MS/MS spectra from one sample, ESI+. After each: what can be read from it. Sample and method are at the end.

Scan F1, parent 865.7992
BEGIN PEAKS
(563.502,30)
(564.509,145)
(565.512,252)
(566.516,195) C35H68NO4+
(576.512,20)
(577.512,63)
(578.523,84)
(579.526,104)
(580.529,86) C36H70NO4+
(590.523,39)
(591.527,93)
(592.532,105) C37H70NO4+
(593.543,56)
(594.544,56) C37H72NO4+
(604.539,30)
(605.544,66) C34H73N2O6+
(606.543,61) C38H72NO4+
(865.799,999) C53H105N2O6+ precursor
END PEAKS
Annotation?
Ion formula probably C53H105N2O6+. Another ion of the same compound would help confirm this. Confidence 0.87. Observed at 10.5 min.

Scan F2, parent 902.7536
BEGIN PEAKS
(265.253,49) C18H33O+
(339.290,44) C21H39O3+
(575.505,51) C37H67O4+
(577.520,148) C37H69O4+
(579.535,321) C37H71O4+
(601.520,142) C39H69O4+
(603.534,999) C39H71O4+
(605.546,90)
(629.551,200) C41H73O4+
(631.568,57) C41H75O4+
(885.793,178)
END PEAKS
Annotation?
Ion formula probably C55H100NO8+. Observed at 10.7 min.

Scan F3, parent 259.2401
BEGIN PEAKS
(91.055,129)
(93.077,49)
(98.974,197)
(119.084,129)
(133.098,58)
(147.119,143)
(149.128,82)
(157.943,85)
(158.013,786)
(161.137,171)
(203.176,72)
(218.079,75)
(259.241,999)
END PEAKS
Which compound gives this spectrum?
Unassigned. Observed at 10.9 min.

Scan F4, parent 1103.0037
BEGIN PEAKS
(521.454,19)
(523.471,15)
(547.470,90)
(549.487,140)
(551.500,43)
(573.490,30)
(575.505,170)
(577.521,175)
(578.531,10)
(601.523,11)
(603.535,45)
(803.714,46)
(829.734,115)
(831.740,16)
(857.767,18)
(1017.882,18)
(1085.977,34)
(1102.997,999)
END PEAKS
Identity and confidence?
Ion formula probably C69H132NO8+. Observed at 11.1 min.

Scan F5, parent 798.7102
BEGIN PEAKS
(369.351,999) C27H45+
(781.681,43)
(798.716,724) C55H92NO2+ precursor
END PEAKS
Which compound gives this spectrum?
Likely the lipid CE 28:6 (C55H88O2, [M+NH4]+). A better scan would help confirm this. Confidence 0.75. Observed at 11.2 min.

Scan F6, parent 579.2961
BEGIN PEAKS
(301.142,999) C16H22NaO4+
(579.296,176) C32H44NaO8+ precursor
END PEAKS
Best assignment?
Ion formula probably C32H44NaO8+. A better scan would help confirm this. Confidence 0.75. Observed at 11.7 min.

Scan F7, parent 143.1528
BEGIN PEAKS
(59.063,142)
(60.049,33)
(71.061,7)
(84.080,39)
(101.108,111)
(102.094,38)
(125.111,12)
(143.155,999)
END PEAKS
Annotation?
Small ions: 84.080 C5H10N+, 71.061 C3H7N2+. Observed at 11.7 min.

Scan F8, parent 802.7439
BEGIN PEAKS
(369.352,999) C27H45+
(785.715,109) C55H93O2+
(802.747,560) C55H96NO2+ precursor
END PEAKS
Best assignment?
A weak lead: CE 28:4, C55H92O2, [M+NH4]+. Confidence 0.70. Observed at 11.7 min.

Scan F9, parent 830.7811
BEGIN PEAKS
(369.352,999) C27H45+
(813.745,65) C57H97O2+
(830.774,912) C57H100NO2+ precursor
END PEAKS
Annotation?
A weak lead: CE 30:4, C57H96O2, [M+NH4]+. Confidence 0.51. Observed at 12.1 min.

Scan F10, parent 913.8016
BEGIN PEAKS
(59.059,79) C2H7N2+
(589.506,249) C37H67NO4+•
(589.545,125) C38H71NO3+•
(590.500,873) C36H66N2O4+•
(590.538,499)
(603.539,505)
(604.550,379) C35H74NO6+
(809.991,146)
(853.860,150)
(855.762,150)
(878.714,152)
(896.759,999)
END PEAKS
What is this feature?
Ion formula probably C57H105N2O6+. Another ion of the same compound would help confirm this. Confidence 0.66. Observed at 12.2 min.

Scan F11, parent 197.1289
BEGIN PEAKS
(81.072,36)
(95.087,45)
(96.047,52)
(112.052,49)
(112.077,55)
(113.034,297) C4H5N2O2+
(113.068,81)
(113.952,121)
(114.953,50)
(127.049,39)
(137.107,154) C8H13N2+
(138.089,31)
(141.090,217) C8H13O2+
(155.082,439) C7H11N2O2+
(155.118,340) C8H15N2O+
(155.976,122)
(179.140,62)
(197.129,999) C10H17N2O2+ precursor
END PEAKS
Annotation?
Ion formula probably C10H17N2O2+. Confidence 0.54. Observed at 12.2 min.

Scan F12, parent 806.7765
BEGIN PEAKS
(369.352,999) C27H45+
(623.502,41)
(747.498,48)
(789.743,62)
(806.774,715) C55H100NO2+ precursor
END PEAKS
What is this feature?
A weak lead: CE 28:2, C55H96O2, [M+NH4]+. Confidence 0.53. Observed at 12.4 min.

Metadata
Source: Homo sapiens
Method: positive mode QTOF lipidomics
Medium: delipidated serum DMEM
Strain: HuH-7 Lok
Treatment: oleic acid 200 uM
Time: 24 h
Material: cultured hepatoma cells
Genotype: PPP1R3B overexpression
Study: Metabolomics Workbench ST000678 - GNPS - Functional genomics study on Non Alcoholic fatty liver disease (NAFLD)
